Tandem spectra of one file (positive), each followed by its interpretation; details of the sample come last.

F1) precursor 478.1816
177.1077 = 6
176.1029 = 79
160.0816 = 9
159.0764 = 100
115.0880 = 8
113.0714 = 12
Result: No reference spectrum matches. Formula: undetermined. Fragments with one fitting formula: 159.0764 C6H11N2O3+, 113.0714 C5H9N2O+. RT 91 s.

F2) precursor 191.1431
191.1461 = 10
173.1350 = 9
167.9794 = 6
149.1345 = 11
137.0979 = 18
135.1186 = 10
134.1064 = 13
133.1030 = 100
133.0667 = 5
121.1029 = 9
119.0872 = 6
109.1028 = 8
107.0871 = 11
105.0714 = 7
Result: The ion is C13H19O+. A better scan would help confirm this. Some main peaks are unassigned, so the spectrum may be mixed. RT 195 s.

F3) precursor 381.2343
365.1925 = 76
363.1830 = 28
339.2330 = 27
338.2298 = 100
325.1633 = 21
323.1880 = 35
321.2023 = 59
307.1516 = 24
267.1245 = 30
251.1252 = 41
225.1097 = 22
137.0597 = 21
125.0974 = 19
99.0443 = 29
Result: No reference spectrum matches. Formula: undetermined. Neutral losses: HNCO to 338.2298. Fragments with one fitting formula: 99.0443 C5H7O2+. RT 158 s.

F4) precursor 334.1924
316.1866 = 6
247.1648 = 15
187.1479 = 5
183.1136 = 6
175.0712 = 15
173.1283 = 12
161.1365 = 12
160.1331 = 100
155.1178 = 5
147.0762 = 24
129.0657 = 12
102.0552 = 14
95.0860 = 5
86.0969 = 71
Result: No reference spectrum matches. Candidate ion formulas, none certain: C19H29NO2P+ (51% of fragment height). The first would be C19H28NO2P as [M+H]+. Fragments with one fitting formula: 102.0552 C4H8NO2+, 86.0969 C5H12N+. Commonly read as 86.0969 (leucine or isoleucine immonium), though other structures fit. RT 135 s.

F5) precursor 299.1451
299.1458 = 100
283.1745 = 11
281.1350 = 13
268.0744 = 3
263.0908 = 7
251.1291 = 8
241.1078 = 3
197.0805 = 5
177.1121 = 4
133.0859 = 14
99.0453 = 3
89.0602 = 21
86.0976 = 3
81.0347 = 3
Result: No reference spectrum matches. Candidate ion formulas, none certain: C10H23N2O8+ (32% of fragment height). Neutral losses: H2O to 281.1350. Fragments with one fitting formula: 133.0859 C6H13O3+, 89.0602 C4H9O2+. Commonly read as 133.0859 (polyethylene glycol unit), 89.0602 (polyethylene glycol unit), though other structures fit. RT 104 s.

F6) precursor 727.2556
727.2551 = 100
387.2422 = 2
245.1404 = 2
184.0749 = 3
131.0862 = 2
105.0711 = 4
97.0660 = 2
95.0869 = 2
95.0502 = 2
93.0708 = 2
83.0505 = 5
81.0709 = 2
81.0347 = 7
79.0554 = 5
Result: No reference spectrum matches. Formula: undetermined. Fragments with one fitting formula: 131.0862 C10H11+. RT 189 s.

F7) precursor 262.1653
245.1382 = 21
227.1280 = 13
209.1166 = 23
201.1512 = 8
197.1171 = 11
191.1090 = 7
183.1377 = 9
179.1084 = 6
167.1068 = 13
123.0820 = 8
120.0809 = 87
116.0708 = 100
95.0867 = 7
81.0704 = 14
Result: Tentative composition C12H24NO5+. RT 122 s.
Assigned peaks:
- 81.0704 C6H9+
- 116.0708 C5H10NO2+
- 120.0809 C8H10N+
- 167.1068 C10H15O2+ (loss of C2H9NO3)
- 183.1377 C11H19O2+ (loss of CH5NO3)
- 197.1171 C11H17O3+ (loss of CH7NO2)
- 209.1166 C12H17O3+ (loss of 2 H2O + NH3)
- 227.1280 C12H19O4+ (loss of H2O + NH3)
- 245.1382 C12H21O5+ (loss of NH3)

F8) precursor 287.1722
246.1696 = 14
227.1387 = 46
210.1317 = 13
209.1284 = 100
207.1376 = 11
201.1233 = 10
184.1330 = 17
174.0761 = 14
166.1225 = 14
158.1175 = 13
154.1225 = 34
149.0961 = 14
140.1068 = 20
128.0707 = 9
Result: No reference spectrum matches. Formula: undetermined. Fragments with one fitting formula: 166.1225 C10H16NO+, 158.1175 C8H16NO2+, 154.1225 C9H16NO+, 149.0961 C10H13O+, 140.1068 C8H14NO+, 128.0707 C6H10NO2+. RT 133 s.

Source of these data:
Listed for the study as a whole: Homo sapiens, environmental samples
Instrument: Orbitrap (Q-Exactive)
Preparation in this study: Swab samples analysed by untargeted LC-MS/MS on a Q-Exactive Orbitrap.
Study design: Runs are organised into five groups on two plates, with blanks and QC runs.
Material: swab
